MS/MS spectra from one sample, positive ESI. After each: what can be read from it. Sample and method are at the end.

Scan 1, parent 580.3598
data = [(83.0859, 0.02), (85.1014, 0.13, "C6H13+"), (87.0443, 0.06, "C4H7O2+"), (89.0599, 1.00), (91.0542, 0.02), (105.0703, 0.02), (125.0154, 0.02), (127.0311, 0.04), (133.0861, 0.54), (141.0100, 0.09, "C7H6ClO+"), (153.0103, 0.12, "C8H6ClO+"), (155.0259, 0.47, "C8H8ClO+"), (169.0417, 0.36, "C9H10ClO+"), (177.1123, 0.13), (181.0417, 0.13, "C10H10ClO+"), (183.0573, 0.55, "C10H12ClO+"), (195.0574, 0.03), (197.0730, 0.25, "C11H14ClO+"), (199.0520, 0.09, "C10H12ClO2+"), (211.0892, 0.02), (227.0844, 0.03), (227.2012, 0.02), (243.0785, 0.06, "C12H16ClO3+"), (281.1676, 0.04, "C17H26ClO+"), (325.1933, 0.36), (369.2205, 0.06), (437.1940, 0.07, "C20H34ClO8+"), (563.3353, 0.24, "C29H52ClO8+ (NH3 lost)")]
What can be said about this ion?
Ion C29H55ClNO8+, likely [M+NH4]+ of C29H51ClO8; structure open. Estimated probability 0.75. Elutes at 6.8 min.
Possible structures for C29H51ClO8 [M+NH4]+ (probability): CCCCCCCCCc1ccc(OCCOCCOCCOCCOCCOCCOCCO)c(Cl)c1 (in silico), p=16%; other, p=84%

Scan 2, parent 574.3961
data = [(81.0702, 0.08, "C6H9+"), (85.1014, 0.43, "C6H13+"), (87.0442, 0.20, "C4H7O2+"), (89.0599, 1.00, "C4H9O2+"), (91.0541, 0.08, "C7H7+"), (93.0700, 0.12, "C7H9+"), (97.1014, 0.08, "C7H13+"), (117.0545, 0.08, "C5H9O3+"), (119.0857, 0.08, "C9H11+"), (121.0649, 0.70, "C8H9O+"), (123.1170, 0.09, "C9H15+"), (125.0962, 0.09, "C8H13O+"), (133.0861, 0.54, "C6H13O3+"), (135.0804, 0.11, "C9H11O+"), (147.0805, 0.23, "C10H11O+"), (149.0962, 0.10, "C10H13O+"), (163.1121, 0.10, "C11H15O+"), (165.0914, 0.43, "C10H13O2+"), (177.1124, 0.15, "C8H17O4+"), (205.1060, 0.09), (209.1178, 0.17, "C12H17O3+"), (227.1281, 0.13, "C12H19O4+"), (247.2060, 0.49, "C17H27O+"), (291.2323, 0.56, "C19H31O2+"), (335.2595, 0.08, "C21H35O3+"), (403.2332, 0.30, "C20H35O8+"), (529.3737, 0.19, "C29H53O8+ (CH3NO lost)"), (574.3990, 0.50, "C30H56NO9+ (precursor)")]
What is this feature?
Tentatively CCCCCCCCCc1ccc(OCCOCCOCCOCCOCCOCCOCCC(=O)O)cc1 or a related isomer (C30H52O9, [M+NH4]+). Estimated probability 0.51. Elutes at 6.8 min.
Possible structures for C30H52O9 [M+NH4]+ (probability): CCCCCCCCCc1ccc(OCCOCCOCCOCCOCCOCCOCCC(=O)O)cc1, p=29%; CCCCCCCCCc1ccc(OCCOCCOCCOCCOCCOCCOCCOC=O)cc1 (in silico), p=4%; other, p=67%

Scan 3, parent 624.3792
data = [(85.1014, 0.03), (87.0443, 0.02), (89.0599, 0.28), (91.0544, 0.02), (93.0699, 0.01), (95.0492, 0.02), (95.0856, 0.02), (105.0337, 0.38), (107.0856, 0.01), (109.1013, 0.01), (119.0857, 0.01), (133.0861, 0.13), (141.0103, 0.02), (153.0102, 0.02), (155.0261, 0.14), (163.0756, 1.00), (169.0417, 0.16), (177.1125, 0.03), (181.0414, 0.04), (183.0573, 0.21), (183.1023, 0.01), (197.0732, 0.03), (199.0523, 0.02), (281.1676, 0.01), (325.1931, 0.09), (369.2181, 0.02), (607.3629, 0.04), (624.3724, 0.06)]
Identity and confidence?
By mass alone: 133.0861 C6H13O3+, 89.0599 C4H9O2+. Often a marker: 89.0599 (polyethylene glycol unit); isomers are possible. Tentative formulas, best first: C30H60NO8P2+ 0.21. Elutes at 6.8 min.

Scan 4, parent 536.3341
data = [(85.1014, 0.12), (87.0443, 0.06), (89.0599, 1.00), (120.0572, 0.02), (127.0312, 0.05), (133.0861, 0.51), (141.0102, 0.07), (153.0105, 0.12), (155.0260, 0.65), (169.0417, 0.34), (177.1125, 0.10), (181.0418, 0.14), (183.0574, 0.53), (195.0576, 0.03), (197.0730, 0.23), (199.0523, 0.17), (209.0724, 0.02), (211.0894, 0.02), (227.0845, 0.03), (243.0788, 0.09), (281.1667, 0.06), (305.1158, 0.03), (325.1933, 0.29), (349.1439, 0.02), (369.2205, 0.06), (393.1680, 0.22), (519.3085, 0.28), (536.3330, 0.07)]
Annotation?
Precursor loses NH3 to 519.3085. Tentative formulas, best first: C26H51NO8P+ 0.53. Assuming C26H51NO8P+: assigned ions: 519.3085 C26H48O8P+, 393.1680 C17H30O8P+, 243.0788 C11H16O4P+, 199.0523 C9H12O3P+, 177.1125 C8H17O4+, 133.0861 C6H13O3+, 89.0599 C4H9O2+, 87.0443 C4H7O2+, 85.1014 C6H13+. Elutes at 6.8 min.

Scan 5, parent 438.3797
data = [(85.1014, 0.03), (87.0442, 0.02), (89.0599, 1.00), (107.0703, 0.02), (133.0861, 0.56), (151.0968, 0.04, "C6H15O4+"), (177.1124, 0.08), (195.1229, 0.04), (239.1493, 0.44, "C10H23O6+"), (421.3533, 0.02)]
Identity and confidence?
Ion C23H52NO6+, likely [M+NH4]+ of C23H48O6; structure open. Likely class: Organooxygen compounds. Estimated probability 0.89. Elutes at 6.9 min.
Possible structures for C23H48O6 [M+NH4]+ (probability): 2-[2-[2-[2-(2-tridecoxyethoxy)ethoxy]ethoxy]ethoxy]ethanol, CCCCCCCCCCCCCOCCOCCOCCOCCOCCO, p=20%; CCCCCCCCCCCC(C)OCCOCCOCCOCCOCCO (in silico), p=11%; other, p=69%

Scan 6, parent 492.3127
data = [(85.1014, 0.10, "C6H13+"), (89.0599, 0.54), (91.0543, 0.03), (101.0599, 0.17, "C5H9O2+"), (119.0857, 0.03), (120.0572, 0.02), (125.0153, 0.02), (127.0310, 0.06, "C7H8Cl+"), (133.0861, 0.27), (141.0101, 0.07, "C7H6ClO+"), (143.0260, 0.03), (148.0885, 0.03), (153.0106, 0.05, "C8H6ClO+"), (155.0261, 0.71, "C8H8ClO+"), (169.0416, 0.15, "C9H10ClO+"), (177.1130, 0.03), (181.0416, 0.10, "C10H10ClO+"), (183.0574, 1.00, "C10H12ClO+"), (197.0727, 0.07, "C11H14ClO+"), (199.0524, 0.17, "C10H12ClO2+"), (241.0995, 0.07, "C13H18ClO2+"), (243.0785, 0.08, "C12H16ClO3+"), (261.0885, 0.04), (281.1670, 0.16), (325.1931, 0.11), (349.1421, 0.30, "C16H26ClO6+"), (369.2198, 0.02), (475.2831, 0.14, "C25H44ClO6+ (NH3 lost)")]
Which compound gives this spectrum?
Ion C25H47ClNO6+, likely [M+NH4]+ of C25H43ClO6; structure open. Estimated probability 0.85. Elutes at 6.8 min.
Possible structures for C25H43ClO6 [M+NH4]+ (probability): CCCCCCCCCc1ccc(OCCOCCOCCOCCOCCO)c(Cl)c1 (in silico), p=13%; CCCCCCC(C)(C)c1ccc(OCCOCCOCCOCCOCCO)c(Cl)c1 (in silico), p=5%; other, p=82%

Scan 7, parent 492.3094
data = [(85.1013, 0.15, "C6H13+"), (87.0442, 0.04, "C4H7O2+"), (89.0599, 0.92), (91.0545, 0.03), (101.0599, 0.09, "C5H9O2+"), (127.0309, 0.07, "C7H8Cl+"), (133.0860, 0.48), (141.0102, 0.08, "C7H6ClO+"), (143.0257, 0.04), (148.0885, 0.03), (153.0105, 0.07, "C8H6ClO+"), (155.0260, 1.00, "C8H8ClO+"), (169.0417, 0.26, "C9H10ClO+"), (177.1122, 0.07), (181.0415, 0.15, "C10H10ClO+"), (183.0573, 0.94, "C10H12ClO+"), (197.0730, 0.11, "C11H14ClO+"), (199.0521, 0.22, "C10H12ClO2+"), (227.0818, 0.04), (241.0991, 0.03), (243.0781, 0.10, "C12H16ClO3+"), (261.0893, 0.05, "C12H18ClO4+"), (281.1673, 0.20), (325.1931, 0.24), (349.1417, 0.32, "C16H26ClO6+"), (369.2190, 0.06), (475.2823, 0.29, "C25H44ClO6+ (NH3 lost)"), (492.3060, 0.04, "C25H47ClNO6+ (precursor)")]
Best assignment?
Ion C25H47ClNO6+, likely [M+NH4]+ of C25H43ClO6; structure open. Estimated probability 0.86. Elutes at 6.8 min.
Possible structures for C25H43ClO6 [M+NH4]+ (probability): CCCCCCCCCc1ccc(OCCOCCOCCOCCOCCO)c(Cl)c1 (in silico), p=13%; CCCCCCC(C)(C)c1ccc(OCCOCCOCCOCCOCCO)c(Cl)c1 (in silico), p=5%; other, p=82%

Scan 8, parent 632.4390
data = [(85.1014, 0.11, "C6H13+"), (87.0443, 1.00, "C4H7O2+"), (89.0599, 0.37, "C4H9O2+"), (91.0542, 0.02), (93.0700, 0.03), (104.0707, 0.02), (107.0857, 0.01), (119.0858, 0.02), (121.0649, 0.21, "C8H9O+"), (131.0704, 0.06, "C6H11O3+"), (133.0861, 0.23, "C6H13O3+"), (135.0808, 0.03), (147.0806, 0.07, "C10H11O+"), (149.0963, 0.02), (163.1120, 0.03), (165.0912, 0.11, "C10H13O2+"), (175.0967, 0.02), (177.1126, 0.05, "C8H17O4+"), (191.1069, 0.02), (209.1176, 0.04, "C12H17O3+"), (219.1231, 0.02), (247.2060, 0.17, "C17H27O+"), (291.2322, 0.19, "C19H31O2+"), (335.2586, 0.03), (359.2069, 0.01), (403.2336, 0.07, "C20H35O8+"), (529.3738, 0.09, "C29H53O8+"), (632.4380, 0.24, "C33H62NO10+ (precursor)")]
Annotation?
[M+NH4]+ of C33H58O10; best candidate, uncertain: CCCCCCCCCc1ccc(OCCOCCOCCOCCOCCOCCOCCOCCOC(C)=O)cc1. Likely class: Phenol ethers. Estimated probability 0.63. Elutes at 6.8 min.
Possible structures for C33H58O10 [M+NH4]+ (probability): CCCCCCCCCc1ccc(OCCOCCOCCOCCOCCOCCOCCOCCOC(C)=O)cc1, p=63%; CCCCCCCCCc1ccc(OCCOCCOCCOCCOCCOCCOCCOCCOCC=O)cc1, p=5%; other, p=32%

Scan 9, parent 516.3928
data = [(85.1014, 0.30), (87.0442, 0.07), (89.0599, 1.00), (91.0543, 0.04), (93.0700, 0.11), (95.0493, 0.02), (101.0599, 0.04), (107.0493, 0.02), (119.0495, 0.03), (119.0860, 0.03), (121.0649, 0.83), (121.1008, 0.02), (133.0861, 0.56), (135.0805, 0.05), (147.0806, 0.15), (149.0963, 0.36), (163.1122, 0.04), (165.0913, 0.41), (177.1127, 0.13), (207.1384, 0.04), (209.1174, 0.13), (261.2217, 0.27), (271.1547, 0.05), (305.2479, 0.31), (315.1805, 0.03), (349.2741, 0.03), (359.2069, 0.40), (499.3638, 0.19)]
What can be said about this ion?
By mass alone: 149.0963 C10H13O+, 133.0861 C6H13O3+, 121.0649 C8H9O+, 93.0700 C7H9+, 89.0599 C4H9O2+, 87.0442 C4H7O2+, 85.1014 C6H13+. Often a marker: 133.0861 (polyethylene glycol unit), 89.0599 (polyethylene glycol unit); isomers are possible. Elutes at 6.7 min.

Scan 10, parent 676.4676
data = [(85.1014, 0.07, "C6H13+"), (86.0965, 0.03), (87.0443, 1.00, "C4H7O2+"), (89.0599, 0.31, "C4H9O2+"), (91.0546, 0.02), (93.0701, 0.03), (95.0857, 0.04), (101.0599, 0.22, "C5H9O2+"), (107.0857, 0.05, "C8H11+"), (113.0599, 0.02), (119.0855, 0.03), (121.0649, 0.12, "C8H9O+"), (131.0704, 0.20, "C6H11O3+"), (133.0860, 0.19, "C6H13O3+"), (135.0806, 0.04, "C9H11O+"), (147.0805, 0.06, "C10H11O+"), (149.0963, 0.03), (163.1120, 0.03), (165.0913, 0.08, "C10H13O2+"), (167.1073, 0.02), (175.0971, 0.05, "C8H15O4+"), (177.1127, 0.04), (184.0735, 0.19, "C9H12O4+•"), (219.1230, 0.03), (247.2061, 0.13, "C17H27O+"), (291.2326, 0.13, "C19H31O2+"), (573.4012, 0.04), (676.4667, 0.21, "C35H66NO11+ (precursor)")]
Best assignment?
[M+NH4]+ of C35H62O11; best candidate, uncertain: CCCCCCCCCc1ccc(OCCOCCOCCOCCOCCOCCOCCOCCOCCOC(C)=O)cc1. Estimated probability 0.62. Elutes at 6.8 min.
Possible structures for C35H62O11 [M+NH4]+ (probability): CCCCCCCCCc1ccc(OCCOCCOCCOCCOCCOCCOCCOCCOCCOC(C)=O)cc1, p=62%; other, p=38%

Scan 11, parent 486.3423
data = [(85.1014, 0.08, "C6H13+"), (87.0443, 1.00, "C4H7O2+"), (89.0599, 0.09), (91.0544, 0.03), (93.0699, 0.04, "C7H9+"), (95.0493, 0.03), (103.0391, 0.23, "C4H7O3+"), (105.0698, 0.03), (107.0857, 0.03), (109.0649, 0.03), (119.0857, 0.02), (121.0649, 0.20, "C8H9O+"), (121.1015, 0.02), (131.0708, 0.02), (133.0863, 0.03), (135.0807, 0.12, "C9H11O+"), (147.0806, 0.03), (149.0962, 0.04, "C10H13O+"), (159.0809, 0.02), (165.0912, 0.08, "C10H13O2+"), (177.0912, 0.03), (179.1072, 0.03), (197.1172, 0.07, "C11H17O3+"), (233.1912, 0.03), (261.2220, 0.02), (265.1438, 0.03), (277.2171, 0.03), (329.1599, 0.07, "C16H25O7+")]
Which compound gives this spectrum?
Ion C26H48NO7+, likely [M+NH4]+ of C26H44O7; structure open. Estimated probability 0.76. Elutes at 6.7 min.

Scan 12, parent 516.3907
data = [(85.1015, 0.29, "C6H13+"), (87.0442, 0.10, "C4H7O2+"), (89.0599, 1.00), (91.0543, 0.07, "C7H7+"), (93.0701, 0.15, "C7H9+"), (95.0857, 0.06, "C7H11+"), (103.0391, 0.04), (107.0491, 0.04, "C7H7O+"), (107.0858, 0.04), (109.1013, 0.06, "C8H13+"), (119.0496, 0.05, "C8H7O+"), (119.0857, 0.04, "C9H11+"), (121.0053, 0.09), (121.0650, 0.80, "C8H9O+"), (133.0862, 0.55), (135.0804, 0.16, "C9H11O+"), (135.1170, 0.04), (147.0806, 0.21, "C10H11O+"), (149.0965, 0.20, "C10H13O+"), (163.1124, 0.12, "C11H15O+"), (165.0914, 0.41, "C10H13O2+"), (177.1124, 0.11), (209.1175, 0.13, "C12H17O3+"), (261.2216, 0.18, "C18H29O+"), (305.2483, 0.30), (359.2067, 0.38, "C18H31O7+"), (400.2914, 0.04), (499.3644, 0.23, "C28H51O7+ (NH3 lost)")]
Which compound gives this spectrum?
Tentatively CCCCCCCCCCc1ccc(OCCOCCOCCOCCOCCOCCO)cc1 or a related isomer (C28H50O7, [M+NH4]+). Estimated probability 0.52. Elutes at 6.8 min.
Possible structures for C28H50O7 [M+NH4]+ (probability): CCCCCCCCCCc1ccc(OCCOCCOCCOCCOCCOCCO)cc1, p=30%; CCCCCCCC(C)(C)c1ccc(OCCOCCOCCOCCOCCOCCO)cc1 (in silico), p=3%; other, p=67%

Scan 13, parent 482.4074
data = [(85.1015, 0.03), (87.0442, 0.02), (89.0599, 1.00), (107.0704, 0.02), (133.0861, 0.52), (151.0969, 0.01), (177.1123, 0.14), (195.1229, 0.03), (239.1492, 0.03), (283.1755, 0.38, "C12H27O7+"), (465.3786, 0.02)]
Best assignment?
Ion C25H56NO7+, likely [M+NH4]+ of C25H52O7; structure open. Likely class: Organooxygen compounds. Estimated probability 0.89. Elutes at 6.8 min.
Possible structures for C25H52O7 [M+NH4]+ (probability): CCCCCCCCCCCCCOCCOCCOCCOCCOCCOCCO, p=27%; CCCCCCCCCCCC(C)OCCOCCOCCOCCOCCOCCO (in silico), p=8%; other, p=65%

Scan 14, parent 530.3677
data = [(85.1014, 0.40, "C6H13+"), (87.0443, 0.11, "C4H7O2+"), (89.0599, 1.00, "C4H9O2+"), (91.0544, 0.06, "C7H7+"), (93.0701, 0.12, "C7H9+"), (107.0856, 0.03), (117.0547, 0.06, "C5H9O3+"), (119.0491, 0.04, "C8H7O+"), (119.0855, 0.04), (121.0649, 0.89, "C8H9O+"), (133.0860, 0.62, "C6H13O3+"), (135.0805, 0.06, "C9H11O+"), (147.0806, 0.20, "C10H11O+"), (149.0962, 0.08, "C10H13O+"), (163.1121, 0.06, "C11H15O+"), (165.0912, 0.55, "C10H13O2+"), (167.1068, 0.03), (177.1123, 0.16, "C8H17O4+"), (205.1069, 0.04, "C9H17O5+"), (209.1174, 0.18, "C12H17O3+"), (247.2060, 0.45, "C17H27O+"), (271.1545, 0.05, "C14H23O5+"), (291.2321, 0.46, "C19H31O2+"), (315.1804, 0.04), (335.2586, 0.05), (359.2068, 0.56), (485.3479, 0.24), (530.3684, 0.33, "C26H53NNaO8+ (precursor)")]
Which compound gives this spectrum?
Ion formula probably C26H53NNaO8+. This ion alone may not settle the call. Estimated probability 0.70. Elutes at 6.9 min.

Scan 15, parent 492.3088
data = [(81.0701, 0.05, "C6H9+"), (85.1013, 0.16, "C6H13+"), (87.0443, 0.05, "C4H7O2+"), (89.0599, 1.00), (91.0544, 0.04, "C7H7+"), (93.0700, 0.04), (95.0855, 0.08, "C7H11+"), (107.0857, 0.04, "C8H11+"), (120.0570, 0.03), (127.0309, 0.09, "C7H8Cl+"), (133.0861, 0.51), (141.0103, 0.07, "C7H6ClO+"), (153.0106, 0.06, "C8H6ClO+"), (155.0260, 0.87, "C8H8ClO+"), (169.0417, 0.41, "C9H10ClO+"), (177.1123, 0.04), (181.0420, 0.14, "C10H10ClO+"), (183.0573, 0.50, "C10H12ClO+"), (197.0743, 0.09), (199.0521, 0.31, "C10H12ClO2+"), (227.2008, 0.06, "C14H27O2+"), (243.0795, 0.11, "C12H16ClO3+"), (261.0898, 0.04, "C12H18ClO4+"), (325.1928, 0.19), (349.1423, 0.44, "C16H26ClO6+"), (369.2204, 0.04), (475.2827, 0.25, "C25H44ClO6+ (NH3 lost)"), (492.3031, 0.22)]
What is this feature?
Ion C25H47ClNO6+, likely [M+NH4]+ of C25H43ClO6; structure open. Estimated probability 0.85. Elutes at 6.9 min.
Possible structures for C25H43ClO6 [M+NH4]+ (probability): CCCCCCCCCc1ccc(OCCOCCOCCOCCOCCO)c(Cl)c1 (in silico), p=13%; CCCCCCC(C)(C)c1ccc(OCCOCCOCCOCCOCCO)c(Cl)c1 (in silico), p=5%; other, p=82%

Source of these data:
Source given for the study: Homo sapiens
Mass spectrometer: Q Exactive
Extract: ethanol
Setting: house
Material: surface swab
Dataset: Homechem LCMS data
Keywords: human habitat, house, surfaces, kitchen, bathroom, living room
